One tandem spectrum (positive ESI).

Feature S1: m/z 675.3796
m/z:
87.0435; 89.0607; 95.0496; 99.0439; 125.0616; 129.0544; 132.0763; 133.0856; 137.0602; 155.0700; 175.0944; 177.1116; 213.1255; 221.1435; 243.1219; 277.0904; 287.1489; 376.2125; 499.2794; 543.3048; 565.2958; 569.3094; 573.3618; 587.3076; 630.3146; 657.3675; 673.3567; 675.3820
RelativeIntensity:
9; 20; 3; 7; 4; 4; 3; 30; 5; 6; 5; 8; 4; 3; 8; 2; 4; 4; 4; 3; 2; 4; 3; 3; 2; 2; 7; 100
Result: Best ion formula, uncertain: C30H59O16+. Confidence 0.81. Observed at 3.0 min.
Fragment ions: m/z 675.3820 precursor | m/z 657.3675 C30H57O15+ (loss of H2O) | m/z 587.3076 C29H47O12+ (loss of CH12O4) | m/z 287.1489 C14H23O6+ | m/z 277.0904 C11H17O8+ | m/z 243.1219 C12H19O5+ | m/z 155.0700 C8H11O3+ | m/z 137.0602 C8H9O2+ | m/z 129.0544 C6H9O3+ | m/z 99.0439 C5H7O2+ | m/z 95.0496 C6H7O+ | m/z 87.0435 C4H7O2+
Candidates for C30H58O16 [M+H]+, with the chance of each: 0.13 COC(=O)CCOCCOCCOCCOCCOCCOCCOCCOCCOCCOCCOCCOCCC(=O)OC | 0.06 CC(=O)OCCOCCOCCOCCOCCOCCOCCOCCOCCOCCOCCOCCOCCOC(C)=O | 0.04 COCC(OC)C(OC)C(OC1OC(COC)C(OC)C(OC2OC(COC)C(OC)C(OC)C2OC)C1OC)C(COC)OC | 0.04 COC(=O)CCOCCOCCOCCOCCOCCOCCOCCOCCOCCOCCOCCOCCOC(C)=O | 0.73 other

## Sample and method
Organism or sample type: Homo sapiens
Mass spectrometer: maXis
Study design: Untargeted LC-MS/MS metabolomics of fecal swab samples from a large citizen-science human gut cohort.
Clinical group: unhealthy (not otherwise specified)
Material: feces
Extract: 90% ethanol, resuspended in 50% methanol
Data set: AmericanGut3K dataset
Repository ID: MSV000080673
